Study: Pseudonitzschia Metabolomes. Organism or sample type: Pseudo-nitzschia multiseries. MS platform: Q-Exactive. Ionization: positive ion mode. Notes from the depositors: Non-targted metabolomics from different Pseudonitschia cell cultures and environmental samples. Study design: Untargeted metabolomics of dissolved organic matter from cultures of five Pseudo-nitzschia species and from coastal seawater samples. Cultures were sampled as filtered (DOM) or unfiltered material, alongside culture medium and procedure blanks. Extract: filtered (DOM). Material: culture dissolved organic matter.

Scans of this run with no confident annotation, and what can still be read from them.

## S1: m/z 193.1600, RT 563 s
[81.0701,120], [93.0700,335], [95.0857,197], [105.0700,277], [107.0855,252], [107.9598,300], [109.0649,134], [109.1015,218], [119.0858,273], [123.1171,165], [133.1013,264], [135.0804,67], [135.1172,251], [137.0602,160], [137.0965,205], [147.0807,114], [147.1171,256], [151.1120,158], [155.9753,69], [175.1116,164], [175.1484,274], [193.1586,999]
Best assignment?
Likely formula C13H20O ([M+H]+, ion C13H21O+).
Fragment ions: 193.1586 C13H21O+ (precursor); 175.1484 C13H19+ (loss of H2O); 151.1120 C10H15O+ (loss of C3H6); 147.1171 C11H15+ (loss of C2H6O); 137.0965 C9H13O+ (loss of C4H8); 135.1172 C10H15+ (loss of C3H6O); 135.0804 C9H11O+ (loss of C4H10); 133.1013 C10H13+ (loss of C3H8O); 123.1171 C9H15+ (loss of C4H6O); 119.0858 C9H11+ (loss of C4H10O); 109.1015 C8H13+ (loss of C5H8O); 109.0649 C7H9O+ (loss of C6H12); 107.0855 C8H11+ (loss of C5H10O); 105.0700 C8H9+ (loss of C5H12O); 95.0857 C7H11+ (loss of C6H10O); 93.0700 C7H9+ (loss of C6H12O); 81.0701 C6H9+ (loss of C7H12O)
Chance of each structure for C13H20O [M+H]+: Ionone, CC(=O)C=CC1C(C)=CCCC1(C)C, p=9%; 1-(3-methyl-6-prop-1-en-2-ylcyclohex-2-en-1-yl)propan-2-one, C=C(C)C1CCC(C)=CC1CC(C)=O, p=5%; pseudoionone, CC(=O)C=CC=C(C)CCC=C(C)C, p=4%; none of these, p=82%

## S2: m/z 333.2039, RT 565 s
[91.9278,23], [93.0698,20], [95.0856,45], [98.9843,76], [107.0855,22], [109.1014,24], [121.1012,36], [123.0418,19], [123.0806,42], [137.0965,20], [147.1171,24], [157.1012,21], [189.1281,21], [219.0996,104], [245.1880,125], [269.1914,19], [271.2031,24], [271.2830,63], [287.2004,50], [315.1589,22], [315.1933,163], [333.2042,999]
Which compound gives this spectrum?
Ion formula probably C18H30NaO4+.
Fragment ions: 333.2042 C18H30NaO4+ (precursor); 315.1933 C18H28NaO3+ (loss of H2O); 271.2031 C17H28NaO+ (loss of CH2O3); 245.1880 C15H26NaO+ (loss of C3H4O3); 219.0996 C11H16NaO3+ (loss of C7H14O); 189.1281 C13H17O+ (loss of C5H13NaO3); 157.1012 C12H13+ (loss of C6H17NaO4); 147.1171 C11H15+ (loss of C7H15NaO4); 137.0965 C9H13O+ (loss of C9H17NaO3); 123.0806 C8H11O+; 123.0418 C5H8NaO2+; 121.1012 C9H13+; 109.1014 C8H13+; 107.0855 C8H11+; 95.0856 C7H11+; 93.0698 C7H9+

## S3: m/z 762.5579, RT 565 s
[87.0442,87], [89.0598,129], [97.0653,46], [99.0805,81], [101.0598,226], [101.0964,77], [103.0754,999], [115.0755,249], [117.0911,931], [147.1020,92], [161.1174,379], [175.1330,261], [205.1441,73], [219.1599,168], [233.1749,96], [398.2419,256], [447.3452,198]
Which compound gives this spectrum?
Low-mass fragments fit 161.1174 C8H17O3+, 147.1020 C7H15O3+, 117.0911 C6H13O2+, 115.0755 C6H11O2+, 103.0754 C5H11O2+, 101.0964 C6H13O+, 101.0598 C5H9O2+, 99.0805 C6H11O+, 89.0598 C4H9O2+, 87.0442 C4H7O2+.

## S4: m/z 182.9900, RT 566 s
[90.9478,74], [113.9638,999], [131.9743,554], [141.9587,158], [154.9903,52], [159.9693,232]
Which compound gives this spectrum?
Likely inorganic or metal-containing ion.

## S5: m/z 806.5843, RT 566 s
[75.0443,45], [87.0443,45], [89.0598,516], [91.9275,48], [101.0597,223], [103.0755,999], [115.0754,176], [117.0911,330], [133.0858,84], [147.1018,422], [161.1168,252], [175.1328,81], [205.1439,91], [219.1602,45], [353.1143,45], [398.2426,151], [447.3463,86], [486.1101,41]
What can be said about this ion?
Ion formula probably C39H84NO15+.
Fragment ions: 219.1602 C11H23O4+; 205.1439 C10H21O4+; 175.1328 C9H19O3+; 161.1168 C8H17O3+; 147.1018 C7H15O3+; 133.0858 C6H13O3+; 117.0911 C6H13O2+; 115.0754 C6H11O2+; 103.0755 C5H11O2+; 101.0597 C5H9O2+; 89.0598 C4H9O2+; 87.0443 C4H7O2+; 75.0443 C3H7O2+

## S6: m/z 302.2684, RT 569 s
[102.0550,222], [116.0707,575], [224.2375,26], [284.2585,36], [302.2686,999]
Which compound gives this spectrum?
Likely CCCCCCCCCCCCCNC(C(=O)O)C(C)O or a close isomer (C17H35NO3, [M+H]+).
Fragment ions: 302.2686 C17H36NO3+ (precursor); 284.2585 C17H34NO2+ (loss of H2O); 224.2375 C15H30N+ (loss of C2H6O3); 116.0707 C5H10NO2+ (loss of C12H26O); 102.0550 C4H8NO2+
Chance of each structure for C17H35NO3 [M+H]+: CCCCCCCCCCCCCNC(C(=O)O)C(C)O, p=73%; none of these, p=27%

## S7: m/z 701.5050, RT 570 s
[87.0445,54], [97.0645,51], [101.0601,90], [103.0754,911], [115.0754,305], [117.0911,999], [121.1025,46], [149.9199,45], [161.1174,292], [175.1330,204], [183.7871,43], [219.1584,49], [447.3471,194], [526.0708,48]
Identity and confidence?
Likely formula C35H72O13 ([M+H]+, ion C35H73O13+).
Fragment ions: 219.1584 C11H23O4+; 175.1330 C9H19O3+; 161.1174 C8H17O3+; 117.0911 C6H13O2+; 115.0754 C6H11O2+; 103.0754 C5H11O2+; 101.0601 C5H9O2+; 97.0645 C6H9O+; 87.0445 C4H7O2+
Chance of each structure for C35H72O13 [M+H]+: CC(O)COC(C)COC(C)COC(C)COC(C)COC(C)COC(C)COC(C)COC(C)COC(C)COC(C)COCCO (in silico), p=13%; CC(CO)OCC(C)OCC(C)OCC(C)OCC(C)OCC(C)OCC(C)OCC(C)OCC(C)OCC(C)OCC(C)OCCO (in silico), p=8%; none of these, p=79%

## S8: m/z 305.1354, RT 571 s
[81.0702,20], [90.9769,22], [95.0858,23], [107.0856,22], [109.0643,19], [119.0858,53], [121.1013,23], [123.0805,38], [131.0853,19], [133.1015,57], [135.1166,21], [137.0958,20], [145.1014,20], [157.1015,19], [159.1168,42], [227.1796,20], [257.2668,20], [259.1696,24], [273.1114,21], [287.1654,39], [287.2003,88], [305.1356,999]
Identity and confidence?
Ion formula probably C15H22NaO5+. This ion alone may not settle the call.
Fragment ions: 305.1356 C15H22NaO5+ (precursor); 159.1168 C12H15+ (loss of C3H7NaO5); 157.1015 C12H13+ (loss of C3H9NaO5); 145.1014 C11H13+ (loss of C4H9NaO5); 137.0958 C9H13O+ (loss of C6H9NaO4); 135.1166 C10H15+ (loss of C5H7NaO5); 133.1015 C10H13+ (loss of C5H9NaO5); 131.0853 C10H11+ (loss of C5H11NaO5); 123.0805 C8H11O+ (loss of C7H11NaO4); 121.1013 C9H13+ (loss of C6H9NaO5); 119.0858 C9H11+ (loss of C6H11NaO5); 109.0643 C7H9O+ (loss of C8H13NaO4); 107.0856 C8H11+ (loss of C7H11NaO5); 95.0858 C7H11+; 81.0702 C6H9+

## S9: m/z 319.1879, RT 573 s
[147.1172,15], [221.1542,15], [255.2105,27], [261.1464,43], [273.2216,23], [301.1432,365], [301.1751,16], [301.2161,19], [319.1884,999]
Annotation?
Likely formula C17H28O4 ([M+Na]+, ion C17H28NaO4+).

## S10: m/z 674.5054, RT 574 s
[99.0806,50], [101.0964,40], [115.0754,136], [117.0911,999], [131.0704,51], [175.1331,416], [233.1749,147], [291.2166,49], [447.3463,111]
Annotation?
Likely PPG (11), CC(O)COC(C)COC(C)COC(C)COC(C)COC(C)COC(C)COC(C)COC(C)COC(C)COC(C)CO (C33H68O12, [M+NH4]+).
Fragment ions: 291.2166 C15H31O5+; 233.1749 C12H25O4+; 175.1331 C9H19O3+; 131.0704 C6H11O3+; 117.0911 C6H13O2+; 115.0754 C6H11O2+; 101.0964 C6H13O+; 99.0806 C6H11O+
Chance of each structure for C33H68O12 [M+NH4]+: PPG (11), CC(O)COC(C)COC(C)COC(C)COC(C)COC(C)COC(C)COC(C)COC(C)COC(C)COC(C)CO, p=71%; none of these, p=29%

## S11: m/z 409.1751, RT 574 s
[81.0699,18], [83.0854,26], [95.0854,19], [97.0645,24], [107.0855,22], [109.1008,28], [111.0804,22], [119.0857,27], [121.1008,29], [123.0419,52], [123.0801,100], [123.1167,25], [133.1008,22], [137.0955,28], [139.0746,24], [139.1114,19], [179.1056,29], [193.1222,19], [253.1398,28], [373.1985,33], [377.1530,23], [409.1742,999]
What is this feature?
Ion formula probably C21H26N2NaO5+. This ion alone may not settle the call.
Fragment ions: 409.1742 C21H26N2NaO5+ (precursor); 193.1222 C12H17O2+; 139.1114 C9H15O+; 139.0746 C8H11O2+; 137.0955 C9H13O+; 133.1008 C10H13+; 123.1167 C9H15+; 123.0801 C8H11O+; 123.0419 C5H8NaO2+; 121.1008 C9H13+; 119.0857 C9H11+; 111.0804 C7H11O+; 109.1008 C8H13+; 107.0855 C8H11+; 97.0645 C6H9O+; 95.0854 C7H11+; 83.0854 C6H11+; 81.0699 C6H9+

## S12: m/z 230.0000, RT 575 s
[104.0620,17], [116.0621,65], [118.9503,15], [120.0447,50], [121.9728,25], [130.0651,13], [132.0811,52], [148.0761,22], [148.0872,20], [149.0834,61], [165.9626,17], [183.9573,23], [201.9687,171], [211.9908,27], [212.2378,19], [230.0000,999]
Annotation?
Mass differences fit C2H4 to 201.9687, C2H6O to 183.9573.

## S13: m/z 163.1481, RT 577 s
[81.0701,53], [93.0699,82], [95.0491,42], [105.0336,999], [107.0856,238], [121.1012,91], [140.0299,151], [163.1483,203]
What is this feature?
Ion formula probably C12H19+. Much of the strong signal is not assigned to this ion.

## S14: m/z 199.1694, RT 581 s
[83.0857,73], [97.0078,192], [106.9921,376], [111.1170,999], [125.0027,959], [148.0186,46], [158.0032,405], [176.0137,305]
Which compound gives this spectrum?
Composition C12H23O2+; not identified further. Much of the strong signal is not assigned to this ion.

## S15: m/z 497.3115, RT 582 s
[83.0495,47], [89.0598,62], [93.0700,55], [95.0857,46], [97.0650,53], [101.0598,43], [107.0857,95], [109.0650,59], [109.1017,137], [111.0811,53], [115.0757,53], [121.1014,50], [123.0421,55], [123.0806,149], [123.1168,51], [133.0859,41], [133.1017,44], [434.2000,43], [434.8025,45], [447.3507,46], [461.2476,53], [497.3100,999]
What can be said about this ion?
Ion formula probably C27H45O8+. This scan alone may not settle the call.
Fragment ions: 497.3100 C27H45O8+ (precursor); 133.1017 C10H13+; 123.1168 C9H15+; 123.0806 C8H11O+; 121.1014 C9H13+; 115.0757 C6H11O2+; 111.0811 C7H11O+; 109.1017 C8H13+; 109.0650 C7H9O+; 107.0857 C8H11+; 101.0598 C5H9O2+; 97.0650 C6H9O+; 95.0857 C7H11+; 93.0700 C7H9+; 83.0495 C5H7O+
